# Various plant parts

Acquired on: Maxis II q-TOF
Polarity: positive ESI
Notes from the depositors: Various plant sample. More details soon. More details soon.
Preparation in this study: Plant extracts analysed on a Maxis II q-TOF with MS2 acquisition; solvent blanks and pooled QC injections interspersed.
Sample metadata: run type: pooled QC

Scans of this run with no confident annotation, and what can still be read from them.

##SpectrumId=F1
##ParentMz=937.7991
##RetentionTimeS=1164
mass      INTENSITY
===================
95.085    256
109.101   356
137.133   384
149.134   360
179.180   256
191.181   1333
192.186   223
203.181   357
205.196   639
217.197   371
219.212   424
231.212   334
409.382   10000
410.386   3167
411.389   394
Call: Tentative composition C64H105O4+.
Fragment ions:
409.382 C30H49+
219.212 C16H27+
205.196 C15H25+
191.181 C14H23+
Structure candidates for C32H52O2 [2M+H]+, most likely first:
CC(=O)OC1CCC2(C)C(CCC3(C)C2CC=C2C4C(C)C(C)CCC4(C)CCC23C)C1(C)C: 0.09
beta-amyrin acetate, CC(=O)OC1CCC2(C)C(CCC3(C)C2CC=C2C4CC(C)(C)CCC4(C)CCC23C)C1(C)C: 0.06
other: 0.85

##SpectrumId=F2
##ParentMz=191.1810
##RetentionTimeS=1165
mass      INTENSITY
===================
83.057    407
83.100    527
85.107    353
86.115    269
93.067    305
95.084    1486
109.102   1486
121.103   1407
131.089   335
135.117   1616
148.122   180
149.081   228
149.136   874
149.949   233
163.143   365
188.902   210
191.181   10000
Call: The ion is C14H23+. A better scan would help confirm this.
Fragment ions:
191.181 C14H23+ precursor
135.117 C10H15+ loss of C4H8
121.103 C9H13+ loss of C5H10
109.102 C8H13+ loss of C6H10
95.084 C7H11+ loss of C7H12

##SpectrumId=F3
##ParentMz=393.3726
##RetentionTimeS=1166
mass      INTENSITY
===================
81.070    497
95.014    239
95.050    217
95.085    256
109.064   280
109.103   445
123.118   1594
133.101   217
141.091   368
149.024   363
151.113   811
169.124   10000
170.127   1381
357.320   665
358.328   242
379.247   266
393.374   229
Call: Likely formula C26H48O2 ([M+H]+, ion C26H49O2+). Class: Fatty Acyls.
Fragment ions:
393.374 C26H49O2+ precursor
169.124 C10H17O2+
151.113 C10H15O+
123.118 C9H15+
109.103 C8H13+
81.070 C6H9+

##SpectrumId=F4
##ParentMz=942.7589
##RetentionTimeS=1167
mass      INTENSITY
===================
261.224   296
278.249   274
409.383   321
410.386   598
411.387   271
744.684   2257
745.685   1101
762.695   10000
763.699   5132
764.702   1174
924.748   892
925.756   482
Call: Tentatively the lipid HexCer 48:2;O5 (C54H103NO11, [M+H]+).
Fragment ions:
924.748 C54H102NO10+ loss of H2O
763.699 C52H91O3+ loss of C2H13NO8
762.695 C48H92NO5+ loss of C6H12O6
744.684 C48H90NO4+ loss of C6H14O7

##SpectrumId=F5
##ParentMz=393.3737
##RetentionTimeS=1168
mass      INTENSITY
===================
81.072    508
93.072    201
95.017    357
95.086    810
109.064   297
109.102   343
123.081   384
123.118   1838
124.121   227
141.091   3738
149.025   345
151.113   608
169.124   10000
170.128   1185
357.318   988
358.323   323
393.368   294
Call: Tentative composition C26H49O2+. A better scan would help confirm this. Much of the strong signal is not assigned to this ion.

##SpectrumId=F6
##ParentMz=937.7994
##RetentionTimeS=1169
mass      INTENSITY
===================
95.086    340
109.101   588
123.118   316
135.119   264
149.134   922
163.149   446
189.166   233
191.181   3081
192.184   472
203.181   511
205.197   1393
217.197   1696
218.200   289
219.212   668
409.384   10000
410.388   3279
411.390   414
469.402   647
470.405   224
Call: Tentative composition C64H105O4+.
Fragment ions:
469.402 C32H53O2+
409.384 C30H49+
219.212 C16H27+
217.197 C16H25+
203.181 C15H23+
163.149 C12H19+
109.101 C8H13+
Structure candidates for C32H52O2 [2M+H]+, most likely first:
CC(=O)OC1CCC2(C)C(CCC3(C)C2CC=C2C4C(C)C(C)CCC4(C)CCC23C)C1(C)C: 0.09
beta-amyrin acetate, CC(=O)OC1CCC2(C)C(CCC3(C)C2CC=C2C4CC(C)(C)CCC4(C)CCC23C)C1(C)C: 0.06
other: 0.85

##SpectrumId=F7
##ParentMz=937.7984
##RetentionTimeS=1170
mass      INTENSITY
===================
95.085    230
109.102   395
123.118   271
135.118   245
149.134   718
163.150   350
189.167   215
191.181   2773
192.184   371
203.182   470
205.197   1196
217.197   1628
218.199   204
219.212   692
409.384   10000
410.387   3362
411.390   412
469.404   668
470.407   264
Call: Tentative composition C64H105O4+.
Fragment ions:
469.404 C32H53O2+
409.384 C30H49+
219.212 C16H27+
149.134 C11H17+
Structure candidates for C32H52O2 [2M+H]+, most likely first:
CC(=O)OC1CCC2(C)C(CCC3(C)C2CC=C2C4C(C)C(C)CCC4(C)CCC23C)C1(C)C: 0.09
beta-amyrin acetate, CC(=O)OC1CCC2(C)C(CCC3(C)C2CC=C2C4CC(C)(C)CCC4(C)CCC23C)C1(C)C: 0.06
other: 0.85

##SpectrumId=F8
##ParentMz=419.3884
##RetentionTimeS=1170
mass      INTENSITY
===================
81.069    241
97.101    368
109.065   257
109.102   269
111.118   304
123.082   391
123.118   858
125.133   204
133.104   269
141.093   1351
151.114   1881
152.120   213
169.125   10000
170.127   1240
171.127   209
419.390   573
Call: Tentative composition C28H51O2+. Another ion of the same compound would help confirm this. Much of the strong signal is not assigned to this ion.

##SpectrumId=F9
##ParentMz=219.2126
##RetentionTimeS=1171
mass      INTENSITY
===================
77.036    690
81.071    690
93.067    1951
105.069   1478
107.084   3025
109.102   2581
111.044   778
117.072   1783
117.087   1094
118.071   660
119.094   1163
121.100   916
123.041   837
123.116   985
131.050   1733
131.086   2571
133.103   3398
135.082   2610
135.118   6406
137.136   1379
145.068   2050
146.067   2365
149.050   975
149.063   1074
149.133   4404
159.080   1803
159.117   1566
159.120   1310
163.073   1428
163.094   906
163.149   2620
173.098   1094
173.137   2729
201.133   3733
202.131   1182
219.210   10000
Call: Tentative composition C16H27+. A better scan would help confirm this. Much of the strong signal is not assigned to this ion.

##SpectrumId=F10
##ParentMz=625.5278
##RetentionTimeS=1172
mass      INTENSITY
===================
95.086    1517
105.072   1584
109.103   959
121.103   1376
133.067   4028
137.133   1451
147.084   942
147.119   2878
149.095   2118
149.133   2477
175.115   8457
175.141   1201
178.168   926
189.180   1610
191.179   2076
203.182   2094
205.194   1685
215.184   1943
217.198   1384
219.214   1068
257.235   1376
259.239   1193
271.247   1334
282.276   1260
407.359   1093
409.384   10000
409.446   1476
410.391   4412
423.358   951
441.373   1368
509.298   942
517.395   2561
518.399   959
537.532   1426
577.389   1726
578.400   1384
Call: Tentative composition C40H69N2O3+. Another ion of the same compound would help confirm this.
Fragment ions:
441.373 C30H49O2+ loss of C10H20N2O
409.446 C27H57N2+
409.384 C30H49+
407.359 C25H47N2O2+
282.276 C18H36NO+
205.194 C15H25+
191.179 C14H23+
149.133 C11H17+
149.095 C10H13O+
137.133 C10H17+
121.103 C9H13+
95.086 C7H11+

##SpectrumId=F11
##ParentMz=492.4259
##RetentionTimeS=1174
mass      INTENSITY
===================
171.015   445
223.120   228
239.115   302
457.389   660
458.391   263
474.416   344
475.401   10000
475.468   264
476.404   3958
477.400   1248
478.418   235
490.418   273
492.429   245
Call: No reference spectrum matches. Formula candidates: C27H58NO6+ 0.78. If C27H58NO6+: fragments: 475.401 C27H55O6+, 457.389 C27H53O5+. Mass differences fit NH3 to 475.401.

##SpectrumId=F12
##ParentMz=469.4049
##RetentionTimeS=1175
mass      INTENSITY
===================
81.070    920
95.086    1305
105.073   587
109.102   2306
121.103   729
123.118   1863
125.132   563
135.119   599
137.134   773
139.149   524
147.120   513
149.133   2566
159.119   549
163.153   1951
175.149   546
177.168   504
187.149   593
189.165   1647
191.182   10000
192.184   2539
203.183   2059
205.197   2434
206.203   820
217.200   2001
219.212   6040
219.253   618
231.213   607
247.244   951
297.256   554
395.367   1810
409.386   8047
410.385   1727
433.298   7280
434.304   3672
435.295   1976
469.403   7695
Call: The ion is C32H53O2+. A better scan would help confirm this.

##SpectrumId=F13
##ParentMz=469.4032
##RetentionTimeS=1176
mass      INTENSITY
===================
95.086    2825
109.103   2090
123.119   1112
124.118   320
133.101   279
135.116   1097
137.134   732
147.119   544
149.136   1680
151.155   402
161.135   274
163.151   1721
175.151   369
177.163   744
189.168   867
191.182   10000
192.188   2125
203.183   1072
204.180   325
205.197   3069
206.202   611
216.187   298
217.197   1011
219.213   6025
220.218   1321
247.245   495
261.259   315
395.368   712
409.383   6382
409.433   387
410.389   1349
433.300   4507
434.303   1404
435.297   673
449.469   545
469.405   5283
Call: Likely formula C32H52O2 ([M+H]+, ion C32H53O2+).

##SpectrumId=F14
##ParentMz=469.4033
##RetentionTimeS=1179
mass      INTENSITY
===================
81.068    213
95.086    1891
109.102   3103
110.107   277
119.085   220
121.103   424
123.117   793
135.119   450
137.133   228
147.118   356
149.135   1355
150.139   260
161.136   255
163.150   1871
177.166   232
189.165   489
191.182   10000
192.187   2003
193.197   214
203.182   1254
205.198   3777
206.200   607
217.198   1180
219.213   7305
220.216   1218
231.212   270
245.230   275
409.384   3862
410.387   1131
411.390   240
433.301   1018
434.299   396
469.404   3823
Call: The ion is C32H53O2+. Another ion of the same compound would help confirm this. Much of the strong signal is not assigned to this ion.

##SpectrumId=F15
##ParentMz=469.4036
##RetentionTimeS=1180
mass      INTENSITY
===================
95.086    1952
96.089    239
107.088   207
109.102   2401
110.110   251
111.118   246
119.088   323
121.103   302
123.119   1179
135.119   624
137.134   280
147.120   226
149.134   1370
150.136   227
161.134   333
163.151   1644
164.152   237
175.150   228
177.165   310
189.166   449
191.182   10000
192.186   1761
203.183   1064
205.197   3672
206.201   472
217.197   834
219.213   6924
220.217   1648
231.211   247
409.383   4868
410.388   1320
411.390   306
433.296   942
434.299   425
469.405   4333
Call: The ion is C32H53O2+. Another ion of the same compound would help confirm this. Much of the strong signal is not assigned to this ion.
